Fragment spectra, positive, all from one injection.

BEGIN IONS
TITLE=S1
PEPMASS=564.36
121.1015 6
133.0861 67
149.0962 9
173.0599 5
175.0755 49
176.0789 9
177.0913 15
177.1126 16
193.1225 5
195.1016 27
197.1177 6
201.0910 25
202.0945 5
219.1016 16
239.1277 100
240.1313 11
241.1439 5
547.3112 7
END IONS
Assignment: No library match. No confident formula. Low-mass fragments fit 121.1015 C9H13+. tR 9.1 min.

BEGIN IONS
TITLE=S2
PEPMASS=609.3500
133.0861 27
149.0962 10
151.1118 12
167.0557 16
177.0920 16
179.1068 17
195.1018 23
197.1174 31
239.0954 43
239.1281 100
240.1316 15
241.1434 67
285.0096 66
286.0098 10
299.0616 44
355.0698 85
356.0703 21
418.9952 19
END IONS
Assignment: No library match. No confident formula. tR 9.1 min.

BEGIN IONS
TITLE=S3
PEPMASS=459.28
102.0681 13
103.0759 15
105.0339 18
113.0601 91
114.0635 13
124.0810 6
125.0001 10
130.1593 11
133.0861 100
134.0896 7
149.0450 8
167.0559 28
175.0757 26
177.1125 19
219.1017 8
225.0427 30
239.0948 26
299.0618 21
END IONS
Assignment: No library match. No confident formula. Low-mass fragments fit 130.1593 C8H20N+, 113.0601 C6H9O2+, 103.0759 C5H11O2+. tR 9.0 min.

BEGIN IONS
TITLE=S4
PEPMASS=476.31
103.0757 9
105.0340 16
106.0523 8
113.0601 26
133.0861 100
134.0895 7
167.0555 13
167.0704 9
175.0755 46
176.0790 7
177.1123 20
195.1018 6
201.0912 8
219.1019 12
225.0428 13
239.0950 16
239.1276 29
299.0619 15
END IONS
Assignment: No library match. No confident formula. Low-mass fragments fit 113.0601 C6H9O2+, 103.0757 C5H11O2+. tR 9.2 min.

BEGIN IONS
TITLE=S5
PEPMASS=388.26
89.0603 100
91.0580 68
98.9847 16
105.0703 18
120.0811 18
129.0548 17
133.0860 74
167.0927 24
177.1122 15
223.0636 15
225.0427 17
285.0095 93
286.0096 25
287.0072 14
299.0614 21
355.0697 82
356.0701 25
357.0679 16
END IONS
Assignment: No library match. No confident formula. Low-mass fragments fit 120.0811 C8H10N+, 105.0703 C8H9+, 89.0603 C4H9O2+. tR 9.1 min.

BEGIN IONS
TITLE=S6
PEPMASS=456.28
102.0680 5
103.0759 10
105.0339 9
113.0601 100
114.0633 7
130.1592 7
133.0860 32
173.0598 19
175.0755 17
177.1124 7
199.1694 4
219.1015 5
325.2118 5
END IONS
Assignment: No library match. No confident formula. Low-mass fragments fit 130.1592 C8H20N+, 113.0601 C6H9O2+, 103.0759 C5H11O2+. tR 9.1 min.

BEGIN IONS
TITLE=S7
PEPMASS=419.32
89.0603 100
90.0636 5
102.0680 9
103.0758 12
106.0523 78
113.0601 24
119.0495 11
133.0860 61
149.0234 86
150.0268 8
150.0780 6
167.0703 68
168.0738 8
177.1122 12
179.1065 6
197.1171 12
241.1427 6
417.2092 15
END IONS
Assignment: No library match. No confident formula. Low-mass fragments fit 113.0601 C6H9O2+, 103.0758 C5H11O2+, 89.0603 C4H9O2+. tR 9.1 min.

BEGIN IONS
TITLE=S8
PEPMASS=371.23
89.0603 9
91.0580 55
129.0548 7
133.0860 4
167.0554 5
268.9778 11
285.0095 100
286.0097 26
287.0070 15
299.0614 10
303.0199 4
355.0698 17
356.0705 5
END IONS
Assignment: Reads as siloxane background ion. Estimated probability 0.95. tR 9.1 min.

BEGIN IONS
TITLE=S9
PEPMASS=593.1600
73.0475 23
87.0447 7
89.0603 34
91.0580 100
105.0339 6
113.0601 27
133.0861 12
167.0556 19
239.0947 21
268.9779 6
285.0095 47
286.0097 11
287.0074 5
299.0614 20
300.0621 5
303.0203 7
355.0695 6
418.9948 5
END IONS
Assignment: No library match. No confident formula. Low-mass fragments fit 113.0601 C6H9O2+, 89.0603 C4H9O2+, 87.0447 C4H7O2+. tR 9.1 min.

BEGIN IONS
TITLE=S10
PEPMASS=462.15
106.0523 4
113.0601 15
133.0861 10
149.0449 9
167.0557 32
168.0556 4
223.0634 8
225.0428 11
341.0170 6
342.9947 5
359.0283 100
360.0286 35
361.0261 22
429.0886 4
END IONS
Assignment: Reads as siloxane background ion. Estimated probability 0.95. tR 9.1 min.

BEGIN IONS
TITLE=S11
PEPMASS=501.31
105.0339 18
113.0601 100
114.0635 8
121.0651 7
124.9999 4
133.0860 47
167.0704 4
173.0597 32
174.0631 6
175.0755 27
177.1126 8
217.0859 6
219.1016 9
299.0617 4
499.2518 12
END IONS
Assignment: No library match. No confident formula. Low-mass fragments fit 121.0651 C8H9O+, 113.0601 C6H9O2+. tR 9.2 min.

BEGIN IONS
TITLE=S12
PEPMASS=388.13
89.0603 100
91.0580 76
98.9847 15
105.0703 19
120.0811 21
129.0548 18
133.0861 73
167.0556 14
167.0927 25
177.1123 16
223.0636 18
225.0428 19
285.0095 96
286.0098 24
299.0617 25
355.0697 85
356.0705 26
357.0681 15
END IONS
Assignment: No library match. No confident formula. Low-mass fragments fit 120.0811 C8H10N+, 105.0703 C8H9+, 89.0603 C4H9O2+. tR 9.1 min.

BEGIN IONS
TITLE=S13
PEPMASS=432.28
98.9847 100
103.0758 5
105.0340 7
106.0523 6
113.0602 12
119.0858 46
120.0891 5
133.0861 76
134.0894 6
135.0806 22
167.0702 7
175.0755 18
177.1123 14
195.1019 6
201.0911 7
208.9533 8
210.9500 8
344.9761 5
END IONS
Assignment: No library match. No confident formula. Low-mass fragments fit 119.0858 C9H11+, 113.0602 C6H9O2+, 103.0758 C5H11O2+. tR 9.1 min.

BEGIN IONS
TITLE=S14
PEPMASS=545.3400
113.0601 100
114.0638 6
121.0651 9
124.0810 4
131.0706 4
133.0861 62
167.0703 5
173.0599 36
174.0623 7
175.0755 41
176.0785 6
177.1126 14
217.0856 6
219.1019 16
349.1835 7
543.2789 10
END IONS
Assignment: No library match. No confident formula. Low-mass fragments fit 121.0651 C8H9O+, 113.0601 C6H9O2+. tR 9.0 min.

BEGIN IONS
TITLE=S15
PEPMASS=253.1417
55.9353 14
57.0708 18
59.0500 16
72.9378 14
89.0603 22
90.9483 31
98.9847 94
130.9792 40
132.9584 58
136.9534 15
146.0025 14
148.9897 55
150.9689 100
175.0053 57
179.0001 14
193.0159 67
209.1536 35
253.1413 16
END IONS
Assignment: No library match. No confident formula. Low-mass fragments fit 89.0603 C4H9O2+, 59.0500 C3H7O+. tR 9.1 min.

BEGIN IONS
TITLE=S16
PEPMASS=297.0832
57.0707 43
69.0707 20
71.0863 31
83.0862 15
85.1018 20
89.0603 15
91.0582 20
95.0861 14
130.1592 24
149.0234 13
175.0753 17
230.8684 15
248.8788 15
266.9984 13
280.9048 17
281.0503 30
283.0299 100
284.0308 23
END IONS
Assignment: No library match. No confident formula. Low-mass fragments fit 85.1018 C6H13+, 71.0863 C5H11+, 69.0707 C5H9+. tR 9.1 min.

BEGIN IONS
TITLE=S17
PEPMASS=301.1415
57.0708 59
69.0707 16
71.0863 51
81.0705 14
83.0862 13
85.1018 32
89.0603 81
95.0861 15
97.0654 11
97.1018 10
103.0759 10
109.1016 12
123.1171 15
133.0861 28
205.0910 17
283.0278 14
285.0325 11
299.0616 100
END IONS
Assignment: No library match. No confident formula. Low-mass fragments fit 89.0603 C4H9O2+, 85.1018 C6H13+, 71.0863 C5H11+. tR 9.2 min.

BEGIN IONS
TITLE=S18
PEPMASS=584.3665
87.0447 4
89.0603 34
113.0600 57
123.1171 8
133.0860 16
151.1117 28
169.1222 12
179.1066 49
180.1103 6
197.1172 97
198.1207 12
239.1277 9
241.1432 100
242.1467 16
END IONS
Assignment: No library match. No confident formula. Low-mass fragments fit 123.1171 C9H15+, 113.0600 C6H9O2+, 89.0603 C4H9O2+. tR 9.1 min.

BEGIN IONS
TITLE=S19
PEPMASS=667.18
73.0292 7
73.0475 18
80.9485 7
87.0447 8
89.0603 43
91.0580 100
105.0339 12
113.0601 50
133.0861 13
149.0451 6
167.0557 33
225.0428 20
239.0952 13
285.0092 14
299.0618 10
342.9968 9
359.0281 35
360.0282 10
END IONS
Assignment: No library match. No confident formula. Low-mass fragments fit 113.0601 C6H9O2+, 89.0603 C4H9O2+, 87.0447 C4H7O2+. tR 9.1 min.

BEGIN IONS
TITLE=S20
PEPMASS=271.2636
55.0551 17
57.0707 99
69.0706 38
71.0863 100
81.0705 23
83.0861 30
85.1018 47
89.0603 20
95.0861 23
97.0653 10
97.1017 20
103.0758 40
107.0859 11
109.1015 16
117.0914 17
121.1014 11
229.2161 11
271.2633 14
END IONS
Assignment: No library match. No confident formula. Low-mass fragments fit 103.0758 C5H11O2+, 85.1018 C6H13+, 71.0863 C5H11+. tR 9.2 min.

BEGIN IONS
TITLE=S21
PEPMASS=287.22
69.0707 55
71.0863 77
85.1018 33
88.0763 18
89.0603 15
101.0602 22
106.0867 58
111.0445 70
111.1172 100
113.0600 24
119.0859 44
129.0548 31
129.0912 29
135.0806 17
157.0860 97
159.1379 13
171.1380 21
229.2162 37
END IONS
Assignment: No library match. No confident formula. Low-mass fragments fit 85.1018 C6H13+, 71.0863 C5H11+, 69.0707 C5H9+. tR 9.2 min.

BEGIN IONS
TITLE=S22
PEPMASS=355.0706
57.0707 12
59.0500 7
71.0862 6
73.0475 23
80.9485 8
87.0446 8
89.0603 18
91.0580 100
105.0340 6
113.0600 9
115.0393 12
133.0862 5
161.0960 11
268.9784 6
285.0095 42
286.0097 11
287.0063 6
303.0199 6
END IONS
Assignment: Reads as siloxane background ion. Estimated probability 0.95. tR 9.1 min.

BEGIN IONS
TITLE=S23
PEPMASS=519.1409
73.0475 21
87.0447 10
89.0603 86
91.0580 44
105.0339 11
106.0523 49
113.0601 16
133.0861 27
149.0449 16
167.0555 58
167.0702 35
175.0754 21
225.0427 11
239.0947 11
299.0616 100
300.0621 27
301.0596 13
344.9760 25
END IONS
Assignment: Reads as metal adduct ion. Estimated probability 0.79. tR 9.2 min.

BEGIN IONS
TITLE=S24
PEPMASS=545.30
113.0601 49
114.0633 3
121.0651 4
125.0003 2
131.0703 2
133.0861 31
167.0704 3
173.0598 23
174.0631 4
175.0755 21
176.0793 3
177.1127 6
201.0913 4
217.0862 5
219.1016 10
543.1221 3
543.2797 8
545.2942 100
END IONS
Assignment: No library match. No confident formula. Low-mass fragments fit 121.0651 C8H9O+, 113.0601 C6H9O2+. tR 9.1 min.

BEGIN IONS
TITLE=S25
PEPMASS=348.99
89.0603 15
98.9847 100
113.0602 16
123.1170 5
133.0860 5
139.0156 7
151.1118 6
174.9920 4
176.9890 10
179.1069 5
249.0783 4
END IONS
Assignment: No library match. No confident formula. Low-mass fragments fit 113.0602 C6H9O2+, 89.0603 C4H9O2+. tR 9.2 min.

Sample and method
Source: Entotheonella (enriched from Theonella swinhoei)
MS platform: Q Exactive
Data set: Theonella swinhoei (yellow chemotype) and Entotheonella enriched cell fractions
